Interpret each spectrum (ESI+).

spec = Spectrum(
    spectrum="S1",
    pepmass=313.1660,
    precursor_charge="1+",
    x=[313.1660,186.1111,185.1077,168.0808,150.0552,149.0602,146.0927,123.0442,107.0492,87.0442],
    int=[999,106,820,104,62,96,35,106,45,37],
    ion=["C17H21N4O2+ precursor","","C12H13N2+","C12H10N+","C8H8NO2+","C9H9O2+","C5H12N3O2+","C7H7O2+","C7H7O+","C4H7O2+"]
)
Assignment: Best ion formula, uncertain: C17H21N4O2+. Estimated probability 0.65. Retention time: 3.0 min.

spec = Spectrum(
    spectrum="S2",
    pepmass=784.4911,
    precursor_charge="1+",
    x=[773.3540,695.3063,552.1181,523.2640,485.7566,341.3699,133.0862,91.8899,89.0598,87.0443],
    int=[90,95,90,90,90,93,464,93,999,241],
    ion=["","","","","","","C6H13O3+ (*CCOCCOCCO)","","C4H9O2+ (*CCOCCO)","C4H7O2+"]
)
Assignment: [M+NH4]+ of C34H70O18, probably HO-PEG17-OH, OCCOCCOCCOCCOCCOCCOCCOCCOCCOCCOCCOCCOCCOCCOCCOCCOCCO. Class: Organooxygen compounds. This scan alone may not settle the call. Estimated probability 0.81. Retention time: 3.0 min.
Structure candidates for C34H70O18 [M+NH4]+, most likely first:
  HO-PEG17-OH, OCCOCCOCCOCCOCCOCCOCCOCCOCCOCCOCCOCCOCCOCCOCCOCCOCCO 0.81
  other 0.19

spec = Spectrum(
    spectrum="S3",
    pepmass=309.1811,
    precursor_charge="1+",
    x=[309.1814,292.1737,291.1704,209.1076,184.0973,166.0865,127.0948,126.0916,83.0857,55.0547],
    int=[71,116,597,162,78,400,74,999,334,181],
    ion=["C16H25N2O4+ precursor","","C16H23N2O3+ loss of H2O","C14H13N2+","C9H14NO3+","C9H12NO2+","","C7H12NO+","C6H11+","C4H7+"]
)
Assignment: Ion formula C16H25N2O4+; adduct and structure open. This scan alone may not settle the call. Estimated probability 0.91. Retention time: 3.0 min.

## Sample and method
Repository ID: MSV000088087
